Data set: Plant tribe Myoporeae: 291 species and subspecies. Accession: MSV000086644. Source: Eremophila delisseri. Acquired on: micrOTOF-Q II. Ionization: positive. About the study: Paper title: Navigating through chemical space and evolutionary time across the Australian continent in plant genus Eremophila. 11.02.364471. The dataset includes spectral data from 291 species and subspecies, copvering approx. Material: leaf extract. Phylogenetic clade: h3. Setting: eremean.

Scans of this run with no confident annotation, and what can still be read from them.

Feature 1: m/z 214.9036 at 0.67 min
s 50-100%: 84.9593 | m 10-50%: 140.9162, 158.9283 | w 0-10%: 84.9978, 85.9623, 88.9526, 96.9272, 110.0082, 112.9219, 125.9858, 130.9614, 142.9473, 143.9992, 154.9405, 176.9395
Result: Reads as inorganic or metal-containing ion. Estimated probability 0.80.

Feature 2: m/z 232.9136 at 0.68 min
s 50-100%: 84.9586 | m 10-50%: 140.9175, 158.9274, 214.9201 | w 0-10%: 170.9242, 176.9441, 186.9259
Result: Reads as inorganic or metal-containing ion. Estimated probability 0.80.

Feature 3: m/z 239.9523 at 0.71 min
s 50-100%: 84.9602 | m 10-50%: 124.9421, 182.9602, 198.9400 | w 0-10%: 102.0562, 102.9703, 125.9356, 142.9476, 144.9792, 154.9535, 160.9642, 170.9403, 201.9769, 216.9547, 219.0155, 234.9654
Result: Reads as inorganic or metal-containing ion. Estimated probability 0.80.

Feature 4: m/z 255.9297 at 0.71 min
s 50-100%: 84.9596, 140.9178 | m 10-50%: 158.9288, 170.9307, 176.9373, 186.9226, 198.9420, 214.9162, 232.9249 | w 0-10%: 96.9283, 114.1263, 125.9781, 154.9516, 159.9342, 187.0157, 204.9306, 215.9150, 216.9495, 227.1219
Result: Reads as inorganic or metal-containing ion. Estimated probability 0.80.

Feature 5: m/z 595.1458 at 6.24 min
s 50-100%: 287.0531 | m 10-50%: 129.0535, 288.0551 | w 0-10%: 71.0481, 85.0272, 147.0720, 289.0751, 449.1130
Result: [M+H]+ of C30H26O13; a weak lead is Tiliroside, O=C(C=Cc1ccc(O)cc1)OCC1OC(Oc2c(-c3ccc(O)cc3)oc3cc(O)cc(O)c3c2=O)C(O)C(O)C1O or something close to it. Estimated probability 0.66.
Possible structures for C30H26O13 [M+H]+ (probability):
  38% Tiliroside, O=C(C=Cc1ccc(O)cc1)OCC1OC(Oc2c(-c3ccc(O)cc3)oc3cc(O)cc(O)c3c2=O)C(O)C(O)C1O
  62% not listed
Peaks:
  m/z 287.0531 C15H11O6+
  m/z 129.0535 C6H9O3+
  m/z 85.0272 C4H5O2+

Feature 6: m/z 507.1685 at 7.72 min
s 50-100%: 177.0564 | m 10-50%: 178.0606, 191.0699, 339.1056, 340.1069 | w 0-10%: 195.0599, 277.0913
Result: Ion C21H31O14+, likely [M+H]+ of C21H30O14; structure open. Estimated probability 0.86.
Peaks:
  m/z 339.1056 C16H19O8+
  m/z 277.0913 C11H17O8+
  m/z 191.0699 C11H11O3+
  m/z 177.0564 C10H9O3+

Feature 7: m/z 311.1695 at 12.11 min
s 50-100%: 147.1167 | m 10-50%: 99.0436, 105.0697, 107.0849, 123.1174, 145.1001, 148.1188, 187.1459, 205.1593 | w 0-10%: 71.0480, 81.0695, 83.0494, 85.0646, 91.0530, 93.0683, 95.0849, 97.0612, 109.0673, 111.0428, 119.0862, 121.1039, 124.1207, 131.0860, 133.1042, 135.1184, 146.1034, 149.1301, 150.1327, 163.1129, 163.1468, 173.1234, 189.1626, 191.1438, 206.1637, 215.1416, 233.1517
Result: Best ion formula, uncertain: C13H27O8+. The call may need more than this one scan. Estimated probability 0.51.
Possible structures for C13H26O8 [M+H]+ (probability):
  31% O=COCCOCCOCCOCCOCCOCCO
  69% not listed
Peaks:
  m/z 163.1468 C12H19+
  m/z 147.1167 C11H15+
  m/z 145.1001 C11H13+
  m/z 135.1184 C10H15+
  m/z 123.1174 C9H15+
  m/z 119.0862 C9H11+
  m/z 107.0849 C8H11+
  m/z 105.0697 C8H9+
  m/z 99.0436 C5H7O2+
  m/z 95.0849 C7H11+
  m/z 93.0683 C7H9+
  m/z 91.0530 C7H7+
  m/z 83.0494 C5H7O+
  m/z 81.0695 C6H9+

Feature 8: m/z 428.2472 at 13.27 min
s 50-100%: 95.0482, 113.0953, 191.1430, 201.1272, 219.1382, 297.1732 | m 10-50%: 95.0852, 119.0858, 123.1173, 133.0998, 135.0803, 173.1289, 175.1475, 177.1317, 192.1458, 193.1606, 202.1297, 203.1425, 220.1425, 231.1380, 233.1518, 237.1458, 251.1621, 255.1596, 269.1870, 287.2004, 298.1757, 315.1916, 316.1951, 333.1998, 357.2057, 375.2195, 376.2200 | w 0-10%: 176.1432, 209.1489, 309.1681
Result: Best ion formula, uncertain: C18H38NO10+. The call may need more than this one scan. Estimated probability 0.60.
Peaks:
  m/z 309.1681 C17H25O5+
  m/z 251.1621 C15H23O3+
  m/z 233.1518 C15H21O2+
  m/z 231.1380 C15H19O2+
  m/z 219.1382 C14H19O2+
  m/z 203.1425 C14H19O+
  m/z 201.1272 C14H17O+
  m/z 193.1606 C13H21O+
  m/z 191.1430 C13H19O+
  m/z 176.1432 C12H18N+
  m/z 175.1475 C13H19+
  m/z 135.0803 C9H11O+
  m/z 133.0998 C10H13+
  m/z 123.1173 C9H15+
  m/z 119.0858 C9H11+
  m/z 113.0953 C7H13O+
  m/z 95.0852 C7H11+
  m/z 95.0482 C6H7O+

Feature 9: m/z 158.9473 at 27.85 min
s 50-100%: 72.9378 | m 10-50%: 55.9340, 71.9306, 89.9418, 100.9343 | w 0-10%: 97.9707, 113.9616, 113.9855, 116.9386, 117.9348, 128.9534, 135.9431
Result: Reads as inorganic or metal-containing ion. Estimated probability 0.80.
